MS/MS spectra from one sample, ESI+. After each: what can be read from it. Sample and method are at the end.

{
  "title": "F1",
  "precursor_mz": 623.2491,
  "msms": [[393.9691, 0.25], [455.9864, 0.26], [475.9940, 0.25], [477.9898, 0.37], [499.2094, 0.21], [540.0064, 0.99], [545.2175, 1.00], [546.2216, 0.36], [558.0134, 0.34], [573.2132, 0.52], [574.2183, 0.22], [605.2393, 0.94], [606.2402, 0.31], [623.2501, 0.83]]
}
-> Ion C35H35N4O7+, likely [M+H]+ of C35H34N4O7; structure open. Eluted at 6.8 min.

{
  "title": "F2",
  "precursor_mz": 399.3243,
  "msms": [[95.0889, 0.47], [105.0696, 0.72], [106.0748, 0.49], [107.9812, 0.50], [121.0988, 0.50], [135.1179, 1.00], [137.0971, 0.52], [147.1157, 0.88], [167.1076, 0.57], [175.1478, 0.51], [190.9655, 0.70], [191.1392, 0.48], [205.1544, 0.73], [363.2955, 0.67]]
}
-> Best ion formula, uncertain: C27H43O2+. Eluted at 6.9 min.

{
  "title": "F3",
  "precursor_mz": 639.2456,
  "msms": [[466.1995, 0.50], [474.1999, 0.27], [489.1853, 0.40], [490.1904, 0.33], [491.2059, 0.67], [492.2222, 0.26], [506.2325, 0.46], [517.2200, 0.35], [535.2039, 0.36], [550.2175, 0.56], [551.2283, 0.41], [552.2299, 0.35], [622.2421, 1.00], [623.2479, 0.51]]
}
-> No annotation. Eluted at 6.5 min.

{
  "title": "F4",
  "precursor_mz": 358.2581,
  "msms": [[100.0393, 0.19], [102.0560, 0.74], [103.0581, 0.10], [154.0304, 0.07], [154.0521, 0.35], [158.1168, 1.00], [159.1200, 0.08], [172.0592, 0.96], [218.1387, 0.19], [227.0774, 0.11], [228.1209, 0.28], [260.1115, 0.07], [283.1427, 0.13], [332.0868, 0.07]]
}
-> Ion C19H36NO5+, likely [M+H]+ of C19H35NO5; structure open. Estimated probability 0.72. Eluted at 6.5 min.
Fragment ions: 100.0393 = C4H6NO2+ | 158.1168 = C8H16NO2+ | 172.0592 = C7H10NO4+ | 218.1387 = C10H20NO4+

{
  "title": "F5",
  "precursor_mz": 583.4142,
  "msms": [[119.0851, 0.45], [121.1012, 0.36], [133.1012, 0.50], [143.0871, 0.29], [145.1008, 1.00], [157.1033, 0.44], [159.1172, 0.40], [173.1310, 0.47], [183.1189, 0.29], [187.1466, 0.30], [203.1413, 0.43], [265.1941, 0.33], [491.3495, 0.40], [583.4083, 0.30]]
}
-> Ion formula C40H55O3+; adduct and structure open. A better scan would help confirm this. Eluted at 6.8 min.

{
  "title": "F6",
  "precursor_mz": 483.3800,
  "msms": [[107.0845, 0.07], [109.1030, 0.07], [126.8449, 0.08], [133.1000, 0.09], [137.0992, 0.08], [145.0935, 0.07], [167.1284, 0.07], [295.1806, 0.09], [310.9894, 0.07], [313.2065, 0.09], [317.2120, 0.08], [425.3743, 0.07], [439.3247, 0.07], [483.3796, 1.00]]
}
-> Best ion formula, uncertain: C30H52NaO3+. Eluted at 6.4 min.

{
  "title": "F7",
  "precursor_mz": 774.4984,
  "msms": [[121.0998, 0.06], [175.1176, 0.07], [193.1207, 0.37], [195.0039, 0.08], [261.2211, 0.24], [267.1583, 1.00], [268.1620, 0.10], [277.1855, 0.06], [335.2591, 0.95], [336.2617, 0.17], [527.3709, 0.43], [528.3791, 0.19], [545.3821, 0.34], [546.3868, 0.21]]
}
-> Best ion formula, uncertain: C40H72NO13+. Estimated probability 0.53. Eluted at 6.7 min.
Fragment ions: 261.2211 = C18H29O+ | 267.1583 = C15H23O4+ | 335.2591 = C21H35O3+

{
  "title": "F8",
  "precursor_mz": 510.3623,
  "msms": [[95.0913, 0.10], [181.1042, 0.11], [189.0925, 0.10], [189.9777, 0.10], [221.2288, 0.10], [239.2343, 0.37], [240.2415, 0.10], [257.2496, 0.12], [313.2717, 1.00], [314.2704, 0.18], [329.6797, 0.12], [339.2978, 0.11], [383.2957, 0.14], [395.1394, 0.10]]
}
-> Tentatively the lipid MGMG 16:0 (C25H48O9, [M+NH4]+). Eluted at 6.4 min.

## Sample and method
Organism or sample type: Acer (maple)
Mass spectrometer: maXis
Method: maXis Q-TOF, C18, positive ESI
Material: maple leaves
Extract: DCM:MeOH 2:1
Data set: 3DAtta texana fungus garden
